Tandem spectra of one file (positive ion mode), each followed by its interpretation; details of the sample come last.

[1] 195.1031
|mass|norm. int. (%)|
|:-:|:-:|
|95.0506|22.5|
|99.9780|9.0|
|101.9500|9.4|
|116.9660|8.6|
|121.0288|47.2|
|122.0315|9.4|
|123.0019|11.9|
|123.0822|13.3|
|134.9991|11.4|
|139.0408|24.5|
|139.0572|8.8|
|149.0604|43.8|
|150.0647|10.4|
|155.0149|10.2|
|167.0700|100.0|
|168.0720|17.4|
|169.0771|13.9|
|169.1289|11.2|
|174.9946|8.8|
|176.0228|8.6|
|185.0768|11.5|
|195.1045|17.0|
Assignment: Likely formula C11H14O3 ([M+H]+, ion C11H15O3+). Retention 7.9 min.

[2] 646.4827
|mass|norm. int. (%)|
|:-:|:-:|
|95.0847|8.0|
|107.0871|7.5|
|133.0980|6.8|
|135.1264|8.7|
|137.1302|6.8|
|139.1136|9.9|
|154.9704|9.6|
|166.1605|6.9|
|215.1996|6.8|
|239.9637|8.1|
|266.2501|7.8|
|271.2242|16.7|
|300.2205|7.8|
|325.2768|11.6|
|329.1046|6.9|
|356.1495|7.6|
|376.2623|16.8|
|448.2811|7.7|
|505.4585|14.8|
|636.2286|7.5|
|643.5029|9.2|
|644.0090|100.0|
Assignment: Tentative composition C35H69NO7P+. Some main peaks are unassigned, so the spectrum may be mixed. Retention 12.0 min.

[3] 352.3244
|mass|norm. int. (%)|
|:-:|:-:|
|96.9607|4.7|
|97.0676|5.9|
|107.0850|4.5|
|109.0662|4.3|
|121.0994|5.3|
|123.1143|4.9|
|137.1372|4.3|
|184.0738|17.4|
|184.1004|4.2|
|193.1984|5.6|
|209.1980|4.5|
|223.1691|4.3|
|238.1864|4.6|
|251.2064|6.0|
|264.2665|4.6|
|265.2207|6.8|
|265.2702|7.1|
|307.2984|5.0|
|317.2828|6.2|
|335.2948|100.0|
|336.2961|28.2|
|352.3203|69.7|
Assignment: Tentative composition C22H42NO2+. Retention 11.2 min.

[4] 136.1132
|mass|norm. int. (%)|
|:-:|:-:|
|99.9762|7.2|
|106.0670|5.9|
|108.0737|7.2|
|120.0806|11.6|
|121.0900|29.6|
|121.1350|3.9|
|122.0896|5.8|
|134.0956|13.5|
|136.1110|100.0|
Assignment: Ion formula C9H14N+; adduct and structure open. Retention 11.4 min.

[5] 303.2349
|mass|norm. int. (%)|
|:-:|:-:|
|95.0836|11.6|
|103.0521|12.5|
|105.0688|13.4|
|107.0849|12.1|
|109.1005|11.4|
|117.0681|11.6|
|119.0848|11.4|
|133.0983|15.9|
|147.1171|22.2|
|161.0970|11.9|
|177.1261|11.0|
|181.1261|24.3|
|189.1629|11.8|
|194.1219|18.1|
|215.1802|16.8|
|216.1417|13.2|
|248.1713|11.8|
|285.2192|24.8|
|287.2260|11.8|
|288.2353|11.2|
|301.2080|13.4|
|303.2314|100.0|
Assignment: Tentative composition C20H31O2+. Retention 11.1 min.

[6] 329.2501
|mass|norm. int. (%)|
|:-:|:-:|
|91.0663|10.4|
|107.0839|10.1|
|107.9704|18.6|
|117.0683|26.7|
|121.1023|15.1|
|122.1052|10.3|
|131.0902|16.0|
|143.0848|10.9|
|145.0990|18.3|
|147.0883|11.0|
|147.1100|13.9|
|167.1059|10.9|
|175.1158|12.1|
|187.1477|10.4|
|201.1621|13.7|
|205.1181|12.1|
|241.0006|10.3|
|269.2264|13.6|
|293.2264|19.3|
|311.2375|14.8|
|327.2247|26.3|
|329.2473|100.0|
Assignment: Tentative composition C22H33O2+. Retention 11.7 min.

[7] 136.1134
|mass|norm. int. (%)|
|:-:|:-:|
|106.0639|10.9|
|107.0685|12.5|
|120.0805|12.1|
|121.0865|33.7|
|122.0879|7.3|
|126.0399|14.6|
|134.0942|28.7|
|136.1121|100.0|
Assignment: Ion formula C9H14N+; adduct and structure open. Retention 9.8 min.

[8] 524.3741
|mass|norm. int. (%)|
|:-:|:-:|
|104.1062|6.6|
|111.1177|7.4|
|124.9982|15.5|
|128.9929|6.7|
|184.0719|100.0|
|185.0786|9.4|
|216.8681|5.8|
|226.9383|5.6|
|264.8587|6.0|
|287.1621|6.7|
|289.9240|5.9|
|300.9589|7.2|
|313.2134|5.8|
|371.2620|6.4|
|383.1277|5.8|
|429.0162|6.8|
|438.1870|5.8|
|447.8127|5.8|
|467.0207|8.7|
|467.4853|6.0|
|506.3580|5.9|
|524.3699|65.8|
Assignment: Tentative composition C26H55NO7P+. Retention 10.0 min.
Peak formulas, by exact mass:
  524.3699: C26H55NO7P+ precursor
  506.3580: C26H53NO6P+ (loss of H2O)
  313.2134: C14H34O5P+
  287.1621: C18H23O3+
  184.0719: C5H15NO4P+
  104.1062: C5H14NO+

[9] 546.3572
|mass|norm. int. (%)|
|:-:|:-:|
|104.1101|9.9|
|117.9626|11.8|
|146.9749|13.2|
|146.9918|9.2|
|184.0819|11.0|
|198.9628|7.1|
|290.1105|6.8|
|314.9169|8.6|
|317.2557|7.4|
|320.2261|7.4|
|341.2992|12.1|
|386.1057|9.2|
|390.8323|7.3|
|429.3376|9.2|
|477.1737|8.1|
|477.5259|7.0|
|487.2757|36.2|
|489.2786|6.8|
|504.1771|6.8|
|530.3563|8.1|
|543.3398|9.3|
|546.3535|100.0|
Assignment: Ion formula C26H54NNaO7P+; adduct and structure open. Another ion of the same compound would help confirm this. Retention 10.1 min.

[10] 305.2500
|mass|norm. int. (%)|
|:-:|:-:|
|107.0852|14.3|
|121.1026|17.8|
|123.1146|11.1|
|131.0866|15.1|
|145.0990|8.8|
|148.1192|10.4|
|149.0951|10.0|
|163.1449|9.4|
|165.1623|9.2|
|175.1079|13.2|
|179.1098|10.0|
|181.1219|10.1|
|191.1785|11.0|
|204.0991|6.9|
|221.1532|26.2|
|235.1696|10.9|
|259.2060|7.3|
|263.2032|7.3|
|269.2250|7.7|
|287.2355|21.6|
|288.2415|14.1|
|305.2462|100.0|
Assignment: Ion formula C20H33O2+; adduct and structure open. Retention 11.8 min.

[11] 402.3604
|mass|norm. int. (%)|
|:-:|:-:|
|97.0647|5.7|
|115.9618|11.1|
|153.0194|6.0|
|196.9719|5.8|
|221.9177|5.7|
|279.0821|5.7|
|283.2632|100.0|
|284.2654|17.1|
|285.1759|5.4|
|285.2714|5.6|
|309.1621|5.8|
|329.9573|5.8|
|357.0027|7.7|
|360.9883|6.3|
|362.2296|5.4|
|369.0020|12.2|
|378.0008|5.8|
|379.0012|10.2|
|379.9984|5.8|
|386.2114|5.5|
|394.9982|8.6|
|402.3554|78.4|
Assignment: Ion formula C23H48NO4+; adduct and structure open. This scan alone may not settle the call. Retention 9.5 min.
Peak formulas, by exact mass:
  402.3554: C23H48NO4+ precursor
  283.2632: C18H35O2+
  97.0647: C6H9O+
Ranked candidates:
  0.39 2-hexadecanoyloxyethyl-bis(2-hydroxyethyl)-methylazanium, CCCCCCCCCCCCCCCC(=O)OCC[N+](C)(CCO)CCO as [M]+
  0.04 2-[2-[2-(methylamino)ethoxy]ethoxy]ethyl hexadecanoate, CCCCCCCCCCCCCCCC(=O)OCCOCCOCCNC as [M+H]+
  0.57 none of these

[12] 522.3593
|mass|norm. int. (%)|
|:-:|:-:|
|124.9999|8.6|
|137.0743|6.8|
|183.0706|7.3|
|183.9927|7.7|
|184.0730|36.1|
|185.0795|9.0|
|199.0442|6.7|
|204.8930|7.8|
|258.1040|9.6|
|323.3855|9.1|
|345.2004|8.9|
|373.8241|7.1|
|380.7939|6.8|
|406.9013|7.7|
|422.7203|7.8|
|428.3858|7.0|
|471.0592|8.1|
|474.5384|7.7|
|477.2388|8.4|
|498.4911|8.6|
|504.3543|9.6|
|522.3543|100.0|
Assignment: Ion formula C26H53NO7P+; adduct and structure open. This scan alone may not settle the call. Retention 9.4 min.

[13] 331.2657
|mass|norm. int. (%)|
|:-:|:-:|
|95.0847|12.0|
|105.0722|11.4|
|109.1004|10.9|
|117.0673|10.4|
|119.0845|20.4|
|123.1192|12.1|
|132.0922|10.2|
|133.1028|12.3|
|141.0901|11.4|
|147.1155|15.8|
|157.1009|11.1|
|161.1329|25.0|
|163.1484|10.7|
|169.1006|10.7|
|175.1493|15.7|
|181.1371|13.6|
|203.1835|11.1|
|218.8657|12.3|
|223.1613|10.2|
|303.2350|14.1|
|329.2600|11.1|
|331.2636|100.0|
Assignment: Tentative composition C22H35O2+. Retention 12.0 min.

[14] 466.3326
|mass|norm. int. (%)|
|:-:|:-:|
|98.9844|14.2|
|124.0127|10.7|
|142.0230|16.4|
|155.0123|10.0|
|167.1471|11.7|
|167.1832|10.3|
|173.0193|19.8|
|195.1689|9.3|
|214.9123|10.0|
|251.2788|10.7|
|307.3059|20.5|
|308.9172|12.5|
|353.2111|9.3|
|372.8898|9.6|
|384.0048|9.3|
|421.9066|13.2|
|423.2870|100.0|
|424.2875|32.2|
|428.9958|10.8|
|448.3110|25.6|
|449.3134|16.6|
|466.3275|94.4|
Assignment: Ion formula C23H49NO6P+; adduct and structure open. This scan alone may not settle the call. Retention 9.5 min.

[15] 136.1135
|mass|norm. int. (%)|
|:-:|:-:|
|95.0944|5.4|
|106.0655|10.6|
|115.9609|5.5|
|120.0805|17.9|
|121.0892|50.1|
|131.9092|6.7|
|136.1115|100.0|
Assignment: Ion formula C9H14N+; adduct and structure open. Retention 10.8 min.

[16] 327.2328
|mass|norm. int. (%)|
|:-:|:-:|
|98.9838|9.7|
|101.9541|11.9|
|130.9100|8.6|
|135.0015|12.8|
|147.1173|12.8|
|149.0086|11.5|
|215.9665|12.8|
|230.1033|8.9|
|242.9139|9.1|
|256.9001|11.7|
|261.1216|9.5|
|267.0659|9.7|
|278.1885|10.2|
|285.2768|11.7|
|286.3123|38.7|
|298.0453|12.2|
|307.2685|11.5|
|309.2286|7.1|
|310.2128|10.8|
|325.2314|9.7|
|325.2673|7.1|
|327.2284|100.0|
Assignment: Ion formula C20H32NaO2+; adduct and structure open. Another ion of the same compound would help confirm this. Some main peaks are unassigned, so the spectrum may be mixed. Retention 11.8 min.

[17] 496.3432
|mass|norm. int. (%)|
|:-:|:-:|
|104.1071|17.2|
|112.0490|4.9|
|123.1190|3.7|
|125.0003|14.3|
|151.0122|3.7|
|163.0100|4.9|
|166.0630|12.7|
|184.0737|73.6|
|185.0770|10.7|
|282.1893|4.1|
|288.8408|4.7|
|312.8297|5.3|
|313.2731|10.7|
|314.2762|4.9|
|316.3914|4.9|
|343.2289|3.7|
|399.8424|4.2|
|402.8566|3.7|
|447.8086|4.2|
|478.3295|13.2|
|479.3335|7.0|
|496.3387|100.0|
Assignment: Ion formula C24H51NO7P+; adduct and structure open. Retention 9.1 min.

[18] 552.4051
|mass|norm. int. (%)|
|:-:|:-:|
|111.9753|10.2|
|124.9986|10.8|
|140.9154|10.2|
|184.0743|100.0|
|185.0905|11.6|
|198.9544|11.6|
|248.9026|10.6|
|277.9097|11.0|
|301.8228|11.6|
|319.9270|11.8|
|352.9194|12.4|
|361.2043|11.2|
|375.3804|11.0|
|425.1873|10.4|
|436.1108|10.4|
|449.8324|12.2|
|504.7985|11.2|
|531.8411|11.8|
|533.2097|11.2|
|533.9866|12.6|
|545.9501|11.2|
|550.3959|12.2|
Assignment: A weak lead: PC O-20:0, C28H58NO7P, [M+H]+. Retention 10.2 min.

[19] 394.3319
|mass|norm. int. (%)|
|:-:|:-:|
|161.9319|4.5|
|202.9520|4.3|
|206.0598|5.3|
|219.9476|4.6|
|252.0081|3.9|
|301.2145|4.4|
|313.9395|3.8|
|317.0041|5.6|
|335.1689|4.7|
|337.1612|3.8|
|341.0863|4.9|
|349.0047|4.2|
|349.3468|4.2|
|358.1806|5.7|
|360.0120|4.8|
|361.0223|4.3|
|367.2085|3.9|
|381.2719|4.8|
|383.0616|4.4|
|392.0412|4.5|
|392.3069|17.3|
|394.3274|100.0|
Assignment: Tentative composition C22H45NNaO3+. Another ion of the same compound would help confirm this. Retention 9.7 min.

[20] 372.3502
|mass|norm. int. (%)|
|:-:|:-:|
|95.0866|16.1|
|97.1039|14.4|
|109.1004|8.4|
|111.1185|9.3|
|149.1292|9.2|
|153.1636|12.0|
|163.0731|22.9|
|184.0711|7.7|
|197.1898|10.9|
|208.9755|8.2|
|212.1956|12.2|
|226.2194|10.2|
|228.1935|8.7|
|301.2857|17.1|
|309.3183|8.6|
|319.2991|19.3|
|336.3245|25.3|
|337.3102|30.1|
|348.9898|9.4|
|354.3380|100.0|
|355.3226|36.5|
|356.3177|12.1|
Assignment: Tentative composition C22H46NO3+. Retention 9.7 min.

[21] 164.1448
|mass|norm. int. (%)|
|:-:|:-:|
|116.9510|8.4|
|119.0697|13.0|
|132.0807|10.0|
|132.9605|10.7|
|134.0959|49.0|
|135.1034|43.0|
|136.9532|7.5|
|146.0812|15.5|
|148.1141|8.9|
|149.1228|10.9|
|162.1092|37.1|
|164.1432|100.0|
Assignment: Tentative composition C11H18N+. Retention 12.0 min.

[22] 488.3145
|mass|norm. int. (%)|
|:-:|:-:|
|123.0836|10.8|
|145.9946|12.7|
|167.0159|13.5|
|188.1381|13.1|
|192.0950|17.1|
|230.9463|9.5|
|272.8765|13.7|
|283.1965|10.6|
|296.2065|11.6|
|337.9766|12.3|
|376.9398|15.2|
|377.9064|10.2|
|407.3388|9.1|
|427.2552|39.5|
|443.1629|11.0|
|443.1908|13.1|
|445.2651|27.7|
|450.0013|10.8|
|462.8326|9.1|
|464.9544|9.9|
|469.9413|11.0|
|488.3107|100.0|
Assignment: Ion formula C23H48NNaO6P+; adduct and structure open. Another ion of the same compound would help confirm this. Retention 9.5 min.

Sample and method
Source: Actinomyces naeslundii
MS platform: maXis
Medium: SHI medium
Material: bacterial culture extract
Study: Actinomyces naeslundi oral isolate
MassIVE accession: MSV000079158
